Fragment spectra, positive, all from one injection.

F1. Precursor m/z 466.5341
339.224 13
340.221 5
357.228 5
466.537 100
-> Best ion formula, uncertain: C32H68N+. Retention 8.5 min.

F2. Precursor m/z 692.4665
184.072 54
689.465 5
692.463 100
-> Best ion formula, uncertain: C39H67NO7P+. This scan alone may not settle the call. Confidence 0.84. Retention 8.7 min.
Annotated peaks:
  184.072 C9H12O4+•
  692.463 C39H67NO7P+ (precursor)

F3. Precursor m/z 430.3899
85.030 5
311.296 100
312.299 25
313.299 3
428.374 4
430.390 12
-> Tentatively bis(2-hydroxyethyl)-methyl-(2-octadecanoyloxyethyl)azanium, CCCCCCCCCCCCCCCCCC(=O)OCC[N+](C)(CCO)CCO or a related isomer (C25H52NO4, [M]+). Confidence 0.62. Retention 7.5 min.
Candidates, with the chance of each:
  bis(2-hydroxyethyl)-methyl-(2-octadecanoyloxyethyl)azanium, CCCCCCCCCCCCCCCCCC(=O)OCC[N+](C)(CCO)CCO as [M]+: 0.62
  2-(2-prop-2-enoxyethoxy)ethyl octadecanoate, C=CCOCCOCCOC(=O)CCCCCCCCCCCCCCCCC as [M+NH4]+: 0.04
  2-[2-[2-(methylamino)ethoxy]ethoxy]ethyl octadecanoate, CCCCCCCCCCCCCCCCCC(=O)OCCOCCOCCNC as [M+H]+: 0.03
  other: 0.31
Annotated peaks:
  85.030 C4H5O2+
  311.296 C20H39O2+ loss of C5H13NO2
  430.390 C25H52NO4+ (precursor)

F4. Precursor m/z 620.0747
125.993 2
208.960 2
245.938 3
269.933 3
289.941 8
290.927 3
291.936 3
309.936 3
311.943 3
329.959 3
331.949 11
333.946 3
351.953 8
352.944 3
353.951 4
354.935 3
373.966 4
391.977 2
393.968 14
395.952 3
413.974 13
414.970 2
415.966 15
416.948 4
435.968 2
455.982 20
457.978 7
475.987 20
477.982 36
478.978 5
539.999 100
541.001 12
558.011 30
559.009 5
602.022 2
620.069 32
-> Likely inorganic or metal-containing ion. Confidence 0.80. Retention 9.4 min.

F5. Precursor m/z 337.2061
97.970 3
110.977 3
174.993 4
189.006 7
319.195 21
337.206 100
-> C19H30ClN2O+; most likely C19H29ClN2O as [M+H]+. No structure assigned. This scan alone may not settle the call. Confidence 0.72. Retention 8.0 min.
Candidates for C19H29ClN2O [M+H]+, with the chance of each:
  CN1CCN(CC(c2cccc(Cl)c2)C2(O)CCCCC2)CC1: 0.37
  other: 0.63
Annotated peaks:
  319.195 C19H28ClN2+ loss of H2O
  337.206 C19H30ClN2O+ (precursor)

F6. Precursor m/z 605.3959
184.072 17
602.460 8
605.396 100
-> Tentatively the lipid PC 22:3 (C30H54NO8P, [M+NH4]+). This scan alone may not settle the call. Confidence 0.66. Retention 9.3 min.
Annotated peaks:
  184.072 C9H12O4+•
  605.396 C30H58N2O8P+ (precursor)

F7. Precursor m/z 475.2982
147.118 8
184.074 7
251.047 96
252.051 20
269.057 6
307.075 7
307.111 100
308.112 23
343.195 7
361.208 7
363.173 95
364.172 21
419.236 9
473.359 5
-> C28H44O4P+; most likely C28H43O4P as [M+H]+. No structure assigned. Confidence 0.89. Retention 7.9 min.
Candidates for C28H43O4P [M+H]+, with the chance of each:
  bis(2,4-ditert-butylphenyl) hydrogen phosphate, CC(C)(C)c1ccc(OP(=O)(O)Oc2ccc(C(C)(C)C)cc2C(C)(C)C)c(C(C)(C)C)c1: 0.30
  bis(2,6-ditert-butylphenyl) hydrogen phosphate, CC(C)(C)c1cccc(C(C)(C)C)c1OP(=O)(O)Oc1c(C(C)(C)C)cccc1C(C)(C)C: 0.07
  CC(C)(C)CC(C)(C)c1ccc(OP(=O)(O)Oc2ccc(C(C)(C)CC(C)(C)C)cc2)cc1: 0.04
  bis(3,5-ditert-butylphenyl) hydrogen phosphate, CC(C)(C)c1cc(OP(=O)(O)Oc2cc(C(C)(C)C)cc(C(C)(C)C)c2)cc(C(C)(C)C)c1: 0.03
  other: 0.56
Annotated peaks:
  147.118 C11H15+
  251.047 C12H12O4P+
  307.111 C16H20O4P+ loss of C12H24
  363.173 C20H28O4P+ loss of C8H16
  419.236 C24H36O4P+ loss of C4H8

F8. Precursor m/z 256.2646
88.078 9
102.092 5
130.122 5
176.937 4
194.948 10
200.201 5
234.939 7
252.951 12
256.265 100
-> Best ion formula, uncertain: C16H34NO+. This scan alone may not settle the call. Retention 7.8 min.

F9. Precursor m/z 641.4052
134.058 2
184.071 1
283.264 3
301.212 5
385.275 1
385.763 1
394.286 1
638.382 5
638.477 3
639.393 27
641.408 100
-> Best ion formula, uncertain: C36H58NaO8+. This scan alone may not settle the call. Retention 8.4 min.

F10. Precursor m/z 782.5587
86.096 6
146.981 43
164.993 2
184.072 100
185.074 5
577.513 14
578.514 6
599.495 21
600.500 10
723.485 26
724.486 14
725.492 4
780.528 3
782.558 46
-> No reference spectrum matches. No formula scored well. Neutral losses: C3H9N to 723.485. Retention 9.2 min.

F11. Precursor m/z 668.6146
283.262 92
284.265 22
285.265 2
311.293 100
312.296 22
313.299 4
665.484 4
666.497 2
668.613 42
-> Best ion formula, uncertain: C41H82NO5+. This scan alone may not settle the call. Retention 9.0 min.

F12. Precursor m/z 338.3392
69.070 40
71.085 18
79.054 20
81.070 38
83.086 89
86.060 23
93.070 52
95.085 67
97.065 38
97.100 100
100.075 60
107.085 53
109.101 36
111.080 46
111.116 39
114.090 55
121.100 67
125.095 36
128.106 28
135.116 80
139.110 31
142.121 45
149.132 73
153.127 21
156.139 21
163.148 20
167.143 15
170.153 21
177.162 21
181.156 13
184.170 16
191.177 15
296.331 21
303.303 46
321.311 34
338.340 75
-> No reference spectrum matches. No formula scored well. Neutral losses: H2O + NH3 to 303.303, C2H2O to 296.331. Retention 9.2 min.

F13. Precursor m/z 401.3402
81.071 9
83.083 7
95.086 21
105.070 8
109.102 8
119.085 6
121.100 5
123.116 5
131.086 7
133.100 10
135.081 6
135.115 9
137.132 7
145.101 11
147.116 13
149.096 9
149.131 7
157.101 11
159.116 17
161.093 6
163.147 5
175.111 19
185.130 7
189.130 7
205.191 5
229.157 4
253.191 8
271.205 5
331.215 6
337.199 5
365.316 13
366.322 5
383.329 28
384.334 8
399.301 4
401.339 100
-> Composition C27H45O2+; not identified further. This scan alone may not settle the call. Retention 8.9 min.

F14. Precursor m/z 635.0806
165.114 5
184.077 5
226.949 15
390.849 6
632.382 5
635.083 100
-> Likely inorganic or metal-containing ion. This scan alone may not settle the call. Confidence 0.78. Retention 9.3 min.

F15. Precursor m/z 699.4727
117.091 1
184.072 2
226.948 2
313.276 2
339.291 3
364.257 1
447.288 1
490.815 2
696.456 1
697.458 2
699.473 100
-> Best ion formula, uncertain: C37H68N2O8P+. Retention 9.0 min.
Annotated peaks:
  117.091 C6H13O2+
  699.473 C37H68N2O8P+ (precursor)

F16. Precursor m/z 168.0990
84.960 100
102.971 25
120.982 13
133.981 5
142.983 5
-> Likely inorganic or metal-containing ion. Confidence 0.80. Retention 7.7 min.

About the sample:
Species: Mus musculus
MS platform: impact
Preparation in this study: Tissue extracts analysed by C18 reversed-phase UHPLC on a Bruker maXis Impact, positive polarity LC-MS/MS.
Treatment: Trichomonas colonization
Material: uterus
Method: C18 RP-UHPLC positive maXis Impact
